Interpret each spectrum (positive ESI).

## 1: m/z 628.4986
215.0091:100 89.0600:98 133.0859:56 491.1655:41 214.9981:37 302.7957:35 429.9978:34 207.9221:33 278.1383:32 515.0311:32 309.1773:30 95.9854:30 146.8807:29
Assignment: Ion formula probably C32H70NO10+. Some main peaks are unassigned, so the spectrum may be mixed. RT 9.0 min. Collision energy 30.

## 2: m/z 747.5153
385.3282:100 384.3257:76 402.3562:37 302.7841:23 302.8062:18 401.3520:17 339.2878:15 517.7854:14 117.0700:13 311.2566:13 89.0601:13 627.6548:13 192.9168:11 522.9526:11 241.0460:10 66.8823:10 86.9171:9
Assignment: Formula: undetermined. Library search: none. The spectrum may be mixed. RT 9.0 min. Collision energy 30.

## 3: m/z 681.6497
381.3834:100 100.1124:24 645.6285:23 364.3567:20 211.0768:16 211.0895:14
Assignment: The ion is C42H85N2O4+. RT 9.0 min. Collision energy 30.

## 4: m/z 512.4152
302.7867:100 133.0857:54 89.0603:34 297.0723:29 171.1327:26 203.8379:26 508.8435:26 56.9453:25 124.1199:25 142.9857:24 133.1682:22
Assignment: Ion formula probably C26H58NO8+. Some main peaks are unassigned, so the spectrum may be mixed. RT 8.9 min. Collision energy 30.

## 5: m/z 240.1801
195.1222:100[C8H19O5+ loss of C2H7N] 89.0600:76[C4H9O2+] 133.0859:67 73.0288:44[C3H5O2+] 62.0547:39 170.1261:37 138.1253:36
Assignment: [M+NH4]+ of C10H22O5, probably 3,6,9,12-Tetraoxatetradecan-1-ol, CCOCCOCCOCCOCCO. Likely class: Organooxygen compounds. RT 9.0 min. Collision energy 30.
Possible structures for C10H22O5 [M+NH4]+ (probability): 3,6,9,12-Tetraoxatetradecan-1-ol, CCOCCOCCOCCOCCO, p=0.73; none of these, p=0.27

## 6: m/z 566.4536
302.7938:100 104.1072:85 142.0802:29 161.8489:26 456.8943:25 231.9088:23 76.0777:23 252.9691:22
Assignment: Ion formula probably C30H65NO6P+. Some main peaks are unassigned, so the spectrum may be mixed. RT 9.0 min. Collision energy 30.

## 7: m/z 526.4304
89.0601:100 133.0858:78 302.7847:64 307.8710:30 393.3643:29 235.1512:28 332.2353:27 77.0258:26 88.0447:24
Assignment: Formula: undetermined. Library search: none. RT 9.0 min. Collision energy 30.

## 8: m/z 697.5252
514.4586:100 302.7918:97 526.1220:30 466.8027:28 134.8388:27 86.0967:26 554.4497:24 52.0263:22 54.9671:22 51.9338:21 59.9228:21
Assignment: The ion is C37H75N2NaO6P+. This ion alone may not settle the call. Some main peaks are unassigned, so the spectrum may be mixed. RT 8.9 min. Collision energy 30.

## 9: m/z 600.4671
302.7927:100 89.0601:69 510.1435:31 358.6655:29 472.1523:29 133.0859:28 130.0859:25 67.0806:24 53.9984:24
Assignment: Ion formula probably C30H66NO10+. Some main peaks are unassigned, so the spectrum may be mixed. RT 8.9 min. Collision energy 30.

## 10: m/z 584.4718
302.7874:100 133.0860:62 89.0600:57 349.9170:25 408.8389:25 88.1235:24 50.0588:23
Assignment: Formula: undetermined. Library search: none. RT 9.0 min. Collision energy 30.

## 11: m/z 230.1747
195.1378:100[C12H19O2+ loss of H2O + NH3] 207.0381:58 99.9084:39
Assignment: Ion formula probably C12H24NO3+. The spectrum may be mixed. RT 9.0 min. Collision energy 30.

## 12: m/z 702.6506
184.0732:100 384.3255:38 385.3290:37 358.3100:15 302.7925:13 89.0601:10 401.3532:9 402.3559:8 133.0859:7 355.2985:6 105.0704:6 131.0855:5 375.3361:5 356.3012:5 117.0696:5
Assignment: Formula: undetermined. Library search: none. The spectrum may be mixed. RT 8.9 min. Collision energy 30.

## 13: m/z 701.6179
384.3253:100 401.3518:24 355.2991:14 302.7836:13 131.0855:9[C10H11+] 184.0730:9 105.0702:6[C8H9+] 367.2995:6[C26H39O+] 302.8045:6 117.0700:6[C9H9+] 384.3531:5 173.1322:4[C13H17+]
Assignment: Ion formula probably C44H81N2O4+. RT 8.9 min. Collision energy 30.
Possible structures for C44H80N2O4 [M+H]+ (probability): CCCCCCC(O)CCCCCCCCCCC(=O)NCc1cccc(CNC(=O)CCCCCCCCCCC(O)CCCCCC)c1, p=0.32; none of these, p=0.68

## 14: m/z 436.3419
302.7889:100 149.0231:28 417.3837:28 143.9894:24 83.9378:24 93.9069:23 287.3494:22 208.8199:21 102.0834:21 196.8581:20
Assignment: Ion formula probably C26H46NO4+. This scan alone may not settle the call. Some main peaks are unassigned, so the spectrum may be mixed. RT 9.0 min. Collision energy 30.

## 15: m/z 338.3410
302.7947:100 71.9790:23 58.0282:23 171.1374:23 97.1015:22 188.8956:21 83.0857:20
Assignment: Formula: undetermined. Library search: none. RT 8.9 min. Collision energy 30.

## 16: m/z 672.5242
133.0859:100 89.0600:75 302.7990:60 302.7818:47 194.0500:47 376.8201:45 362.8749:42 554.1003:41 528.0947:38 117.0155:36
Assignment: Ion formula probably C34H74NO11+. Some main peaks are unassigned, so the spectrum may be mixed. RT 8.9 min. Collision energy 30.

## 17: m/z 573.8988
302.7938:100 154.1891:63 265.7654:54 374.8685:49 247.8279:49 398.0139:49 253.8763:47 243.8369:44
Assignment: Reads as inorganic or metal-containing ion. RT 8.9 min. Collision energy 30.

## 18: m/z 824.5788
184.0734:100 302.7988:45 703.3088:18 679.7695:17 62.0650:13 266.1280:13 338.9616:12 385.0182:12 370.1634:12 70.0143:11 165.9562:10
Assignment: Likely the lipid PC 38:5;O (C46H82NO9P, [M+H]+). RT 8.9 min. Collision energy 30.

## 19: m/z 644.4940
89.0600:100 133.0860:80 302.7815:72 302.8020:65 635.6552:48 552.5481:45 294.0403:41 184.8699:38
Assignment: Ion formula probably C32H70NO11+. Some main peaks are unassigned, so the spectrum may be mixed. RT 8.9 min. Collision energy 30.

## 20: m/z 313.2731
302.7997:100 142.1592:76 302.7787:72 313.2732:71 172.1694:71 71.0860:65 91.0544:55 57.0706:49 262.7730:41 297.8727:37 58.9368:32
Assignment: Ion formula probably C19H37O3+. This scan alone may not settle the call. Some main peaks are unassigned, so the spectrum may be mixed. The spectrum may be mixed. RT 8.9 min. Collision energy 30.

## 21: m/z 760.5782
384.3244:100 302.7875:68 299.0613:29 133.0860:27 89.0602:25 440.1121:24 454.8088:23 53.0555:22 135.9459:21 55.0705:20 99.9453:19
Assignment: Formula: undetermined. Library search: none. The spectrum may be mixed. RT 9.0 min. Collision energy 30.

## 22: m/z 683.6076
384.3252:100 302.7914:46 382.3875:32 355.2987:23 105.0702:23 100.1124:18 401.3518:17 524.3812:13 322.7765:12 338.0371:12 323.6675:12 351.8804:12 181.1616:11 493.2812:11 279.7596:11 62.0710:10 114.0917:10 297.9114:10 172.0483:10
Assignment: Formula: undetermined. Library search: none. RT 8.9 min. Collision energy 30.

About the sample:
Instrument: Thermo Q Exactive HF-X Orbitrap
Run type: pooled QC
Method: data-dependent MS2, positive mode
Run details: chromatography: Reversed phase; Thermo Accucore C30 (150 x 2.1mm,2.6um); material: Hep3B Cells
Dataset: Hep3B PNPLA3 wild type and PNPLA3(I148M) lipidomics
